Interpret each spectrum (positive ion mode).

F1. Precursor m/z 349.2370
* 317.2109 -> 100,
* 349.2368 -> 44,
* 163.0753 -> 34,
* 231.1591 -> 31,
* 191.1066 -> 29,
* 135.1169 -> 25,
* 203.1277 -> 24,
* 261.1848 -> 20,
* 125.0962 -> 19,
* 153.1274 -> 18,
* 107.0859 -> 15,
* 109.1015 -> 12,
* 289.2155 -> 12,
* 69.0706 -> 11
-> Likely formula C21H32O4 ([M+H]+, ion C21H33O4+). Confidence 0.88. RT 11.2 min.
Peak assignments: 349.2368 = C21H33O4+ precursor; 317.2109 = C20H29O3+ loss of CH4O; 261.1848 = C17H25O2+ loss of C4H8O2; 231.1591 = C12H23O4+; 203.1277 = C10H19O4+; 191.1066 = C12H15O2+; 163.0753 = C10H11O2+; 153.1274 = C10H17O+; 135.1169 = C10H15+; 125.0962 = C8H13O+; 109.1015 = C8H13+; 107.0859 = C8H11+; 69.0706 = C5H9+

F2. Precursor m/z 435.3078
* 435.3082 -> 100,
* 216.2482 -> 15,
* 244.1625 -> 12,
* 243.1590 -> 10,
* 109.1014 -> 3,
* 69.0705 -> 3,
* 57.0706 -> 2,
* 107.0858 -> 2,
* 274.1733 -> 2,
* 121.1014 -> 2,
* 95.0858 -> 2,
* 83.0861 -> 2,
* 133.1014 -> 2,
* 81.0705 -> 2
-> Likely formula C24H44O5 ([M+Na]+, ion C24H44NaO5+). This ion alone may not settle the call. Confidence 0.92. RT 11.2 min.
Peak assignments: 435.3082 = C24H44NaO5+ precursor; 243.1590 = C13H23O4+; 133.1014 = C10H13+; 121.1014 = C9H13+; 109.1014 = C8H13+; 107.0858 = C8H11+; 95.0858 = C7H11+; 83.0861 = C6H11+; 81.0705 = C6H9+; 69.0705 = C5H9+; 57.0706 = C4H9+

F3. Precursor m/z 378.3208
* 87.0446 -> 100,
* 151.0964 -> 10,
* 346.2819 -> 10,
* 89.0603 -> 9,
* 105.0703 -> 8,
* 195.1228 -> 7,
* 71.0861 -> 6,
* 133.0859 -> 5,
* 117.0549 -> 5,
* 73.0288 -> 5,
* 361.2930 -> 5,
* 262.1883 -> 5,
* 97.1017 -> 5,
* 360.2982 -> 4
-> [M+NH4]+ of C20H40O5; a weak lead is 2-[2-(2-dodecoxyethoxy)ethoxy]ethyl acetate, CCCCCCCCCCCCOCCOCCOCCOC(C)=O or something close to it. Confidence 0.52. RT 11.4 min.
Peak assignments: 195.1228 = C8H19O5+; 151.0964 = C6H15O4+; 117.0549 = C5H9O3+; 105.0703 = C8H9+; 97.1017 = C7H13+; 87.0446 = C4H7O2+; 73.0288 = C3H5O2+; 71.0861 = C5H11+
Ranked candidates for C20H40O5 [M+NH4]+: 2-[2-(2-dodecoxyethoxy)ethoxy]ethyl acetate, CCCCCCCCCCCCOCCOCCOCCOC(C)=O, p=52%; none of these, p=48%

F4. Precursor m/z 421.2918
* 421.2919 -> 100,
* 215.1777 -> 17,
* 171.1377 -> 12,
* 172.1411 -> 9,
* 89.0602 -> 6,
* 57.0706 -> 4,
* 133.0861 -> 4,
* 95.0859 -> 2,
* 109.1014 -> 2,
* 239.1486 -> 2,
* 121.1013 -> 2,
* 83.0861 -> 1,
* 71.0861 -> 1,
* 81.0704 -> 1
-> Likely formula C23H42O5 ([M+Na]+, ion C23H42NaO5+). This ion alone may not settle the call. Confidence 0.75. RT 11.2 min.
Peak assignments: 421.2919 = C23H42NaO5+ precursor; 171.1377 = C10H19O2+; 121.1013 = C9H13+; 109.1014 = C8H13+; 95.0859 = C7H11+; 83.0861 = C6H11+; 81.0704 = C6H9+; 71.0861 = C5H11+; 57.0706 = C4H9+

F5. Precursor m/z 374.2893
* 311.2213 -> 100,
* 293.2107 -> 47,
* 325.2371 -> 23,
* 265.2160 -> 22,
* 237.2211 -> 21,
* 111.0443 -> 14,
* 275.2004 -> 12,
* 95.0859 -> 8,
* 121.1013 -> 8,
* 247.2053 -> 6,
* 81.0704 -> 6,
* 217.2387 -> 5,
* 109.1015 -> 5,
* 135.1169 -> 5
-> Likely formula C20H36O5 ([M+NH4]+, ion C20H40NO5+). Confidence 0.99. RT 10.7 min.
Peak assignments: 325.2371 = C19H33O4+ loss of CH7NO; 293.2107 = C18H29O3+ loss of C2H11NO2; 275.2004 = C18H27O2+ loss of C2H13NO3; 265.2160 = C17H29O2+; 247.2053 = C17H27O+; 237.2211 = C16H29O+; 135.1169 = C10H15+; 121.1013 = C9H13+; 111.0443 = C6H7O2+; 109.1015 = C8H13+; 95.0859 = C7H11+; 81.0704 = C6H9+

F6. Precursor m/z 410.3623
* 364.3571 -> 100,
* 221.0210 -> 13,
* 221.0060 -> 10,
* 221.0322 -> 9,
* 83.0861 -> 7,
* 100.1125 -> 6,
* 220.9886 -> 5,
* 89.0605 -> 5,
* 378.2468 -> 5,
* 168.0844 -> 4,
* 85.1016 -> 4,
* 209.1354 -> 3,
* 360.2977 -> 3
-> Best ion formula, uncertain: C25H48NO3+. Confidence 0.71. RT 11.7 min.
Peak assignments: 364.3571 = C24H46NO+ loss of CH2O2; 100.1125 = C6H14N+; 83.0861 = C6H11+

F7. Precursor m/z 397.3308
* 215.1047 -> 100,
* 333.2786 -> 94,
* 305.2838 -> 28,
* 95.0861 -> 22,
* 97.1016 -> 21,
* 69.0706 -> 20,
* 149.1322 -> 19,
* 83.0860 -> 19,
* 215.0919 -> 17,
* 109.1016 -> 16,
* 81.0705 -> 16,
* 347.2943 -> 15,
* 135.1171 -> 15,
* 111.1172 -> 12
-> Likely formula C24H44O4 ([M+H]+, ion C24H45O4+). Class: Fatty Acyls. Confidence 0.85. RT 11.8 min.
Peak assignments: 347.2943 = C23H39O2+ loss of CH6O2; 333.2786 = C22H37O2+ loss of C2H8O2; 305.2838 = C21H37O+ loss of C3H8O3; 149.1322 = C11H17+; 135.1171 = C10H15+; 111.1172 = C8H15+; 109.1016 = C8H13+; 97.1016 = C7H13+; 95.0861 = C7H11+; 83.0860 = C6H11+; 81.0705 = C6H9+; 69.0706 = C5H9+
Ranked candidates for C24H44O4 [M+H]+: dimethyl (E)-docos-11-enedioate, COC(=O)CCCCCCCCCC=CCCCCCCCCCC(=O)OC, p=30%; none of these, p=70%

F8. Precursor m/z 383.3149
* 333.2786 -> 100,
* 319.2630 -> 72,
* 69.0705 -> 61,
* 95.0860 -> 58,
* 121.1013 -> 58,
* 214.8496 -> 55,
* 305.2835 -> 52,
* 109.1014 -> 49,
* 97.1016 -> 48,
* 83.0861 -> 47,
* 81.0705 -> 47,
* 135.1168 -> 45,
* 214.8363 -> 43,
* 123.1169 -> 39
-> Likely formula C23H42O4 ([M+H]+, ion C23H43O4+). Confidence 0.78. RT 11.2 min.
Peak assignments: 333.2786 = C22H37O2+ loss of CH6O2; 319.2630 = C21H35O2+ loss of C2H8O2; 135.1168 = C10H15+; 123.1169 = C9H15+; 121.1013 = C9H13+; 109.1014 = C8H13+; 97.1016 = C7H13+; 95.0860 = C7H11+; 83.0861 = C6H11+; 81.0705 = C6H9+; 69.0705 = C5H9+

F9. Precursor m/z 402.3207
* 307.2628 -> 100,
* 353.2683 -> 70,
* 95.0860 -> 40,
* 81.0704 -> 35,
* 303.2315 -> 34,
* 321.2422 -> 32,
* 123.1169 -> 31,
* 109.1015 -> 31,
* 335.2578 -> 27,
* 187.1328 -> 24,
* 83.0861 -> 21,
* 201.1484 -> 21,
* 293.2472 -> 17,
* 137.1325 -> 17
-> Likely formula C22H40O5 ([M+NH4]+, ion C22H44NO5+). Confidence 0.99. RT 10.8 min.
Peak assignments: 353.2683 = C21H37O4+ loss of CH7NO; 335.2578 = C21H35O3+ loss of CH9NO2; 321.2422 = C20H33O3+ loss of C2H11NO2; 303.2315 = C20H31O2+ loss of C2H13NO3; 293.2472 = C19H33O2+; 201.1484 = C11H21O3+; 187.1328 = C10H19O3+; 137.1325 = C10H17+; 123.1169 = C9H15+; 109.1015 = C8H13+; 95.0860 = C7H11+; 83.0861 = C6H11+; 81.0704 = C6H9+

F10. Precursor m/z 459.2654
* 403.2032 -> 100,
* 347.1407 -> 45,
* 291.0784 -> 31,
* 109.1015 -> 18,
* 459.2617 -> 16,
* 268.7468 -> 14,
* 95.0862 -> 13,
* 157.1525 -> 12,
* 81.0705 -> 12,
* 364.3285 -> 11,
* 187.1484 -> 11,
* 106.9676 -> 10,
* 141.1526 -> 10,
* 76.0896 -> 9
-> Best ion formula, uncertain: C27H40O4P+. Confidence 0.54. RT 11.5 min.
Peak assignments: 459.2617 = C27H40O4P+ precursor; 403.2032 = C23H32O4P+ loss of C4H8; 347.1407 = C19H24O4P+; 291.0784 = C15H16O4P+; 187.1484 = C14H19+; 109.1015 = C8H13+; 95.0862 = C7H11+; 81.0705 = C6H9+

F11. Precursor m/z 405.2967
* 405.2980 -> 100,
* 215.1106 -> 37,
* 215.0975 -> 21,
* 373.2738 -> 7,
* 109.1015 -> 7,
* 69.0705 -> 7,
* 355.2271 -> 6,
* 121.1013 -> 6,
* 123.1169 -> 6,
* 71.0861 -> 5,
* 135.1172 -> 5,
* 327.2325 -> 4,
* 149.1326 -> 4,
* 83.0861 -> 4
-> Ion formula C23H42NaO4+; adduct and structure open. This ion alone may not settle the call. RT 11.2 min.

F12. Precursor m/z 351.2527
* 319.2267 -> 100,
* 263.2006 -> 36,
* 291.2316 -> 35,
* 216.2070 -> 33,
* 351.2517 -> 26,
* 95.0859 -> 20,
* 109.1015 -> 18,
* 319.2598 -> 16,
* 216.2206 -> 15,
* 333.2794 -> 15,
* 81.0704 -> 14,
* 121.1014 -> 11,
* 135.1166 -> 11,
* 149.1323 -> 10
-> Likely formula C21H34O4 ([M+H]+, ion C21H35O4+). Confidence 0.84. RT 11.0 min.
Peak assignments: 351.2517 = C21H35O4+ precursor; 319.2267 = C20H31O3+ loss of CH4O; 291.2316 = C19H31O2+ loss of C2H4O2; 263.2006 = C17H27O2+ loss of C4H8O2; 149.1323 = C11H17+; 135.1166 = C10H15+; 121.1014 = C9H13+; 109.1015 = C8H13+; 95.0859 = C7H11+; 81.0704 = C6H9+

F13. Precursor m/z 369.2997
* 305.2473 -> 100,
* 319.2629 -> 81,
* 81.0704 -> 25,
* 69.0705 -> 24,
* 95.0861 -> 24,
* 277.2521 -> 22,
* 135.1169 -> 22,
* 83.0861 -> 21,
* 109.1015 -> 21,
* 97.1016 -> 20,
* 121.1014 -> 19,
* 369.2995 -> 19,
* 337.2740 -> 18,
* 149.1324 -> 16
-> Likely formula C22H40O4 ([M+H]+, ion C22H41O4+). Class: Fatty Acyls. Confidence 0.82. RT 11.3 min.
Peak assignments: 369.2995 = C22H41O4+ precursor; 337.2740 = C21H37O3+ loss of CH4O; 319.2629 = C21H35O2+ loss of CH6O2; 305.2473 = C20H33O2+ loss of C2H8O2; 149.1324 = C11H17+; 135.1169 = C10H15+; 121.1014 = C9H13+; 109.1015 = C8H13+; 97.1016 = C7H13+; 95.0861 = C7H11+; 83.0861 = C6H11+; 81.0704 = C6H9+; 69.0705 = C5H9+
Ranked candidates for C22H40O4 [M+H]+: dimethyl (E)-icos-10-enedioate, COC(=O)CCCCCCCCC=CCCCCCCCCC(=O)OC, p=47%; none of these, p=53%

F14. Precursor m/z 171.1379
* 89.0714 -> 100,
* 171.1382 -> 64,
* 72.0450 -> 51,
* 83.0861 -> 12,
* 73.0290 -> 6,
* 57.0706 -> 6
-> Likely formula C10H18O2 ([M+H]+, ion C10H19O2+). RT 11.2 min.

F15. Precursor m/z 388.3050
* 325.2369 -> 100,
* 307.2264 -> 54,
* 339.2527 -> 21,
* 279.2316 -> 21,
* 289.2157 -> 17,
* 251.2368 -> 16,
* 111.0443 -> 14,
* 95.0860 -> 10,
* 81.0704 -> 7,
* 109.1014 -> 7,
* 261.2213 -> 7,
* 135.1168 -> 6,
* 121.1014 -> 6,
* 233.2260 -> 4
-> Likely formula C21H38O5 ([M+NH4]+, ion C21H42NO5+). Confidence 0.99. RT 11.0 min.
Peak assignments: 339.2527 = C20H35O4+ loss of CH7NO; 307.2264 = C19H31O3+ loss of C2H11NO2; 279.2316 = C18H31O2+; 261.2213 = C18H29O+; 251.2368 = C17H31O+; 135.1168 = C10H15+; 121.1014 = C9H13+; 111.0443 = C6H7O2+; 109.1014 = C8H13+; 95.0860 = C7H11+; 81.0704 = C6H9+

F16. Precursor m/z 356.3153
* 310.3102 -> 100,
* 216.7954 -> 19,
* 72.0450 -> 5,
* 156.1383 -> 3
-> Likely formula C21H41NO3 ([M+H]+, ion C21H42NO3+). Confidence 0.88. RT 11.3 min.
Peak assignments: 310.3102 = C20H40NO+ loss of CH2O2; 72.0450 = C3H6NO+

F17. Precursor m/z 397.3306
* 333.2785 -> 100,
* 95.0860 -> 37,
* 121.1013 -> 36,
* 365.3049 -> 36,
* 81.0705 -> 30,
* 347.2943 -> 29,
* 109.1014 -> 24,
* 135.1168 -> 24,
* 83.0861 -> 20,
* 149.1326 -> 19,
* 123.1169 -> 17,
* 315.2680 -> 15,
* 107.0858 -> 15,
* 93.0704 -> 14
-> Likely formula C24H44O4 ([M+H]+, ion C24H45O4+). Class: Fatty Acyls. Confidence 0.89. RT 11.3 min.
Peak assignments: 365.3049 = C23H41O3+ loss of CH4O; 347.2943 = C23H39O2+ loss of CH6O2; 333.2785 = C22H37O2+ loss of C2H8O2; 315.2680 = C22H35O+ loss of C2H10O3; 149.1326 = C11H17+; 135.1168 = C10H15+; 123.1169 = C9H15+; 121.1013 = C9H13+; 109.1014 = C8H13+; 107.0858 = C8H11+; 95.0860 = C7H11+; 93.0704 = C7H9+; 83.0861 = C6H11+; 81.0705 = C6H9+
Ranked candidates for C24H44O4 [M+H]+: dimethyl (E)-docos-11-enedioate, COC(=O)CCCCCCCCCC=CCCCCCCCCCC(=O)OC, p=30%; none of these, p=70%

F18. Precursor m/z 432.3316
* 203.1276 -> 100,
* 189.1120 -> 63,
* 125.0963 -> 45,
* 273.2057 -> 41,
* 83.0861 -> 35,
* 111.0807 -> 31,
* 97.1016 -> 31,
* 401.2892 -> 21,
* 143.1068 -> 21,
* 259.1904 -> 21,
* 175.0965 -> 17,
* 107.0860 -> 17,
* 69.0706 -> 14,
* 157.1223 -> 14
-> Likely formula C23H42O6 ([M+NH4]+, ion C23H46NO6+). Confidence 0.90. RT 11.2 min.
Peak assignments: 273.2057 = C15H29O4+; 259.1904 = C14H27O4+; 203.1276 = C10H19O4+; 189.1120 = C9H17O4+; 175.0965 = C8H15O4+; 157.1223 = C9H17O2+; 143.1068 = C8H15O2+; 125.0963 = C8H13O+; 111.0807 = C7H11O+; 107.0860 = C8H11+; 97.1016 = C7H13+; 83.0861 = C6H11+; 69.0706 = C5H9+

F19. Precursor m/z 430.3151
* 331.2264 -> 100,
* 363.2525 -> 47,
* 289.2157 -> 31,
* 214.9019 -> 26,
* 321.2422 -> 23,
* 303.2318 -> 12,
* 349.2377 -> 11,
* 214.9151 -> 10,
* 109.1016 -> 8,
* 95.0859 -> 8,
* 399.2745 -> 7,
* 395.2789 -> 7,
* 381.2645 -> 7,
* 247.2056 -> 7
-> Likely formula C23H40O6 ([M+NH4]+, ion C23H44NO6+). RT 10.7 min.

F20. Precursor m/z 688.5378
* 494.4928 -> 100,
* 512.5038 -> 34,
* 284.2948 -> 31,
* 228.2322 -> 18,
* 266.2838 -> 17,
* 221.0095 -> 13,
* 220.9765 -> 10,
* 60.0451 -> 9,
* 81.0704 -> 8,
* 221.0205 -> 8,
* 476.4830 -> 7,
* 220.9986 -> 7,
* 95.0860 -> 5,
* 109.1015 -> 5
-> [M+H]+ of C38H73NO9; a weak lead is alpha-glucuronyl ceramide, CCCCCCCCCCCCCCCC(O)C(COC1OC(C(=O)O)C(O)C(O)C1O)NC(=O)CCCCCCCCCCCCC or something close to it. Class: Sphingolipids. Confidence 0.52. RT 11.7 min.
Peak assignments: 512.5038 = C32H66NO3+; 494.4928 = C32H64NO2+; 476.4830 = C32H62NO+; 284.2948 = C18H38NO+; 266.2838 = C18H36N+; 228.2322 = C14H30NO+; 109.1015 = C8H13+; 95.0860 = C7H11+; 81.0704 = C6H9+; 60.0451 = C2H6NO+
Ranked candidates for C38H73NO9 [M+H]+: alpha-glucuronyl ceramide, CCCCCCCCCCCCCCCC(O)C(COC1OC(C(=O)O)C(O)C(O)C1O)NC(=O)CCCCCCCCCCCCC, p=43%; none of these, p=57%

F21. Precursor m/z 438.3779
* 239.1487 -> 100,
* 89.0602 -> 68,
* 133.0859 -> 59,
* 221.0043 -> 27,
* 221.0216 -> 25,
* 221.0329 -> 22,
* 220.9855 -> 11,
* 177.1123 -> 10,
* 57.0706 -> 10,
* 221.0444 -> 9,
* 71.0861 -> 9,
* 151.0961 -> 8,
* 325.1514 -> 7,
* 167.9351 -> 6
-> Small ions: 133.0859 C6H13O3+, 89.0602 C4H9O2+, 71.0861 C5H11+. RT 11.7 min.

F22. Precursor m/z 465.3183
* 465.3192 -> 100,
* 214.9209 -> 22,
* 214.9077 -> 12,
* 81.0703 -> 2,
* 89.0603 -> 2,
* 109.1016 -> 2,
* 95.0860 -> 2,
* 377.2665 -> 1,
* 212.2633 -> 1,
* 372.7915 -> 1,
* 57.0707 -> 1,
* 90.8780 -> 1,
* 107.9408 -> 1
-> Best ion formula, uncertain: C25H46NaO6+. This ion alone may not settle the call. RT 11.6 min.

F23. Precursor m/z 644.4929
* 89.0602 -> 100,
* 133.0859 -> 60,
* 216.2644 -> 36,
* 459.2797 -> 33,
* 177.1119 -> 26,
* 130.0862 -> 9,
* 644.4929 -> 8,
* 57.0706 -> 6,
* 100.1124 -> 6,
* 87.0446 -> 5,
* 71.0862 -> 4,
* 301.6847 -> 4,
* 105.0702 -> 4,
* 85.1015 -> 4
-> Likely formula C32H66O11 ([M+NH4]+, ion C32H70NO11+). Class: Organooxygen compounds. Confidence 0.87. RT 10.7 min.
Peak assignments: 644.4929 = C32H70NO11+ precursor; 459.2797 = C20H43O11+; 177.1119 = C8H17O4+; 133.0859 = C6H13O3+; 89.0602 = C4H9O2+; 87.0446 = C4H7O2+; 71.0862 = C5H11+; 57.0706 = C4H9+
Ranked candidates for C32H66O11 [M+NH4]+: CCCCCCCCCCCCOCCOCCOCCOCCOCCOCCOCCOCCOCCOCCO, p=37%; CC(C)CC(C)CC(CC(C)C)OCCOCCOCCOCCOCCOCCOCCOCCOCCOCCO, p=6%; CCCCCCCCCCC(C)OCCOCCOCCOCCOCCOCCOCCOCCOCCOCCO (in silico), p=4%; none of these, p=53%

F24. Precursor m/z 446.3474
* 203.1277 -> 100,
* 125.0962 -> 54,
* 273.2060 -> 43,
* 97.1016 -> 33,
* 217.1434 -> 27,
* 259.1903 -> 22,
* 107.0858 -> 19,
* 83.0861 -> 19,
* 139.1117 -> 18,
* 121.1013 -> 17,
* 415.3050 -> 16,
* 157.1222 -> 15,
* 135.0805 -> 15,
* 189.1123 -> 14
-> Likely formula C24H44O6 ([M+NH4]+, ion C24H48NO6+). Confidence 0.80. RT 11.4 min.
Peak assignments: 415.3050 = C23H43O6+ loss of CH5N; 273.2060 = C15H29O4+; 259.1903 = C14H27O4+; 217.1434 = C11H21O4+; 203.1277 = C10H19O4+; 189.1123 = C9H17O4+; 157.1222 = C9H17O2+; 139.1117 = C9H15O+; 135.0805 = C9H11O+; 125.0962 = C8H13O+; 121.1013 = C9H13+; 107.0858 = C8H11+; 97.1016 = C7H13+; 83.0861 = C6H11+

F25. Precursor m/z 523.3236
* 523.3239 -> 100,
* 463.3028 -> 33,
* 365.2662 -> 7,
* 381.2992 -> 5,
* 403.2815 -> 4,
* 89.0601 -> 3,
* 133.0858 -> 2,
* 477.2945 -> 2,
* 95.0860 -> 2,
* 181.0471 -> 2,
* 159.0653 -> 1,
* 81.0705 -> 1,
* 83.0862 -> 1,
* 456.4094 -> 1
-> Likely formula C27H48O8 ([M+Na]+, ion C27H48NaO8+). Confidence 0.97. RT 11.5 min.
Peak assignments: 523.3239 = C27H48NaO8+ precursor; 463.3028 = C25H44NaO6+ loss of C2H4O2; 403.2815 = C23H40NaO4+; 381.2992 = C21H42NaO4+; 365.2662 = C20H38NaO4+; 181.0471 = C7H10NaO4+; 95.0860 = C7H11+
Ranked candidates for C27H48O8 [M+Na]+: 2,3-diacetyloxypropyl 12-acetyloxyoctadecanoate, CCCCCCC(CCCCCCCCCCC(=O)OCC(COC(C)=O)OC(C)=O)OC(C)=O, p=30%; 1,3-diacetyloxypropan-2-yl 12-acetyloxyoctadecanoate, CCCCCCC(CCCCCCCCCCC(=O)OC(COC(C)=O)COC(C)=O)OC(C)=O, p=13%; CCCCCCCC(CCCCCCCCCC(=O)OCC(COC(C)=O)OC(C)=O)OC(C)=O, p=10%; 2,3-diacetyloxypropyl 10-acetyloxyoctadecanoate, CCCCCCCCC(CCCCCCCCC(=O)OCC(COC(C)=O)OC(C)=O)OC(C)=O, p=5%; 2,3-diacetyloxypropyl 3-acetyloxyoctadecanoate, CCCCCCCCCCCCCCCC(CC(=O)OCC(COC(C)=O)OC(C)=O)OC(C)=O, p=4%; none of these, p=38%

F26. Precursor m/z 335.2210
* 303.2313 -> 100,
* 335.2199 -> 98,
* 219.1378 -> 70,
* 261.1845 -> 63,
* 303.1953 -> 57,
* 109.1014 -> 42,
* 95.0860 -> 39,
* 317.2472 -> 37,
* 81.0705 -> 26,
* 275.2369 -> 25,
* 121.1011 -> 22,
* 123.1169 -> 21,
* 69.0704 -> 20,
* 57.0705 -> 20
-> Losses from the precursor: CH4O to 303.1953. Small ions: 123.1169 C9H15+, 121.1011 C9H13+, 109.1014 C8H13+, 95.0860 C7H11+, 81.0705 C6H9+, 69.0704 C5H9+. RT 10.7 min.

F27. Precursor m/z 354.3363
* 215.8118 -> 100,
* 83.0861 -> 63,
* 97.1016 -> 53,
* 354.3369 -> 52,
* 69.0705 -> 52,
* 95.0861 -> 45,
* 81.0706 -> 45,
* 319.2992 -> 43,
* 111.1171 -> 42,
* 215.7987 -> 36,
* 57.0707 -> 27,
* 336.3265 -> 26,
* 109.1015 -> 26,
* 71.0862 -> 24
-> Ion formula C22H44NO2+; adduct and structure open. Confidence 1.00. RT 11.6 min.
Peak assignments: 354.3369 = C22H44NO2+ precursor; 336.3265 = C22H42NO+ loss of H2O; 319.2992 = C22H39O+ loss of H2O + NH3; 111.1171 = C8H15+; 109.1015 = C8H13+; 97.1016 = C7H13+; 95.0861 = C7H11+; 83.0861 = C6H11+; 81.0706 = C6H9+; 71.0862 = C5H11+; 69.0705 = C5H9+; 57.0707 = C4H9+

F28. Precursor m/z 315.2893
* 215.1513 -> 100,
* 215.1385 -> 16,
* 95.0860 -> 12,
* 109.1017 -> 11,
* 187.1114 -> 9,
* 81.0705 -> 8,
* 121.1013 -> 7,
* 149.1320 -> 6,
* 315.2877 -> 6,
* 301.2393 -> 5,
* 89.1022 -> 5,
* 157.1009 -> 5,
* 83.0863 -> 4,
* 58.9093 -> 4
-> Ion formula C19H39O3+; adduct and structure open. This ion alone may not settle the call. RT 11.3 min.

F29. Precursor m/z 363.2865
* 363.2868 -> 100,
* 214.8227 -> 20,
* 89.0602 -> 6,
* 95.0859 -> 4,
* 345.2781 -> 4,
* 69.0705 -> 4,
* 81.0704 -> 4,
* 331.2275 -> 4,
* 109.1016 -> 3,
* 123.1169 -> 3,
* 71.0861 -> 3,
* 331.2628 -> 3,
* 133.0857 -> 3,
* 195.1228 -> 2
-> Best ion formula, uncertain: C21H40NaO3+. This ion alone may not settle the call. Confidence 0.72. RT 11.1 min.
Peak assignments: 363.2868 = C21H40NaO3+ precursor; 345.2781 = C21H38NaO2+ loss of H2O; 123.1169 = C9H15+; 109.1016 = C8H13+; 95.0859 = C7H11+; 81.0704 = C6H9+; 71.0861 = C5H11+; 69.0705 = C5H9+

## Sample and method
Species named by the depositors: Synechococcus and Environmental
Instrument: Q-Exactive HF
Preparation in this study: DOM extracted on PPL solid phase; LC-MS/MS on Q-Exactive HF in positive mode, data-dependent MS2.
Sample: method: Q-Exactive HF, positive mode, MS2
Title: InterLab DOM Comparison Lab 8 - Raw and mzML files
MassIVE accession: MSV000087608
